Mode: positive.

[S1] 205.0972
- 60.081: 131
- 84.960: 50
- 85.029: 1000 = C4H5O2+
- 118.065: 231 = C8H8N+ (*c1c[nH]c2ccccc12)
- 132.081: 74 = C9H10N+ (*Cc1c[nH]c2ccccc12)
- 144.081: 115 = C10H10N+
- 145.049: 103
- 146.060: 608 = C9H8NO+
- 147.063: 54
- 159.092: 65 = C10H11N2+ tryptophan immonium
- 170.060: 58 = C11H8NO+
- 181.979: 83
- 188.071: 727 = C11H10NO2+
- 189.074: 90
Interpretation: Likely Tryptophan, NC(Cc1c[nH]c2ccccc12)C(=O)O (C11H12N2O2, [M+H]+). (p = 0.81). Eluted at 72 s.
Possible structures for C11H12N2O2 [M+H]+ (probability): Tryptophan, NC(Cc1c[nH]c2ccccc12)C(=O)O, p=0.81; not listed, p=0.19

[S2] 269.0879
- 57.071: 77 = C4H9+
- 67.055: 94 = C5H7+
- 69.070: 103 = C5H9+
- 81.070: 111 = C6H9+
- 83.086: 60 = C6H11+
- 93.070: 68 = C7H9+
- 95.086: 101 = C7H11+
- 97.065: 64 = C6H9O+
- 109.101: 62 = C8H13+
- 136.062: 99
- 137.046: 1000 = C5H5N4O+
- 153.041: 101 = C5H5N4O2+
- 216.891: 109
- 244.886: 125
Interpretation: Tentatively Inosine, O=c1nc[nH]c2c1ncn2C1OC(CO)C(O)C1O or a related isomer (C10H12N4O5, [M+H]+). A better scan would help confirm this. (p = 0.53). Eluted at 72 s.
Possible structures for C10H12N4O5 [M+H]+ (probability): Inosine, O=c1nc[nH]c2c1ncn2C1OC(CO)C(O)C1O, p=0.35; Allopurinol riboside, OCC1OC(n2ncc3c(O)ncnc32)C(O)C1O, p=0.16; not listed, p=0.49

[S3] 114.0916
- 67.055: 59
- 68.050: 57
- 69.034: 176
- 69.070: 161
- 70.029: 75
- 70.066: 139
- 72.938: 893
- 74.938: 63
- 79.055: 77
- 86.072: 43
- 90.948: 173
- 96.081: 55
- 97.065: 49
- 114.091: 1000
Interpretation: C6H12NO+; most likely C6H11NO as [M+H]+. No structure assigned. Eluted at 72 s.

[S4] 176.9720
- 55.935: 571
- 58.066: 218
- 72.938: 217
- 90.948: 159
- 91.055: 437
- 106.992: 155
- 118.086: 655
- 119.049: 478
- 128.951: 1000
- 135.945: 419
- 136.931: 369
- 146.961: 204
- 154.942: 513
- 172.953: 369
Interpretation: Reads as iron adduct ion (FeC4H6N2ONa+). (p = 0.87). Eluted at 72 s.

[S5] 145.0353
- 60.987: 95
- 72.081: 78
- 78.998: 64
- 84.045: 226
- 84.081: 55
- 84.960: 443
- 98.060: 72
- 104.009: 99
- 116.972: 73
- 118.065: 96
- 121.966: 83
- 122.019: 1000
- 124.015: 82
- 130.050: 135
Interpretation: Unassigned. Eluted at 72 s.

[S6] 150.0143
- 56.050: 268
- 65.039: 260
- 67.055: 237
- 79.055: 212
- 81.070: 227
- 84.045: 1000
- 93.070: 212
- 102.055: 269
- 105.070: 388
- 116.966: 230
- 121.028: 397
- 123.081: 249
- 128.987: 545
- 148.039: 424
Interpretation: Not annotated. Eluted at 72 s.

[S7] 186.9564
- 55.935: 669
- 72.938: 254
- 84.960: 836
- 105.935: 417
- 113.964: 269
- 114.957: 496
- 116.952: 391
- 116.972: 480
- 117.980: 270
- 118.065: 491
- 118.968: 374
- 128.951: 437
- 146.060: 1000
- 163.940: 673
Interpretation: Reads as inorganic or metal-containing ion. (p = 0.80). Eluted at 72 s.

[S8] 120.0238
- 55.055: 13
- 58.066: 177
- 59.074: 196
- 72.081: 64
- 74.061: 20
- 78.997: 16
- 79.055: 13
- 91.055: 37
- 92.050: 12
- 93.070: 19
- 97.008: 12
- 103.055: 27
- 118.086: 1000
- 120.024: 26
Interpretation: Unassigned. Eluted at 73 s.

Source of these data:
Organism or sample type: Mus musculus
Instrument: Q Exactive
Preparation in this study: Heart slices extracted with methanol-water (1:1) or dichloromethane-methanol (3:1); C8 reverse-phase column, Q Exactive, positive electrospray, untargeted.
Extract: methanol-water (1:1)
Material: heart slices
Latitude and longitude as deposited: 35.19 N, 97.44 W
Method: C8 column, positive mode, Q Exactive
Dataset: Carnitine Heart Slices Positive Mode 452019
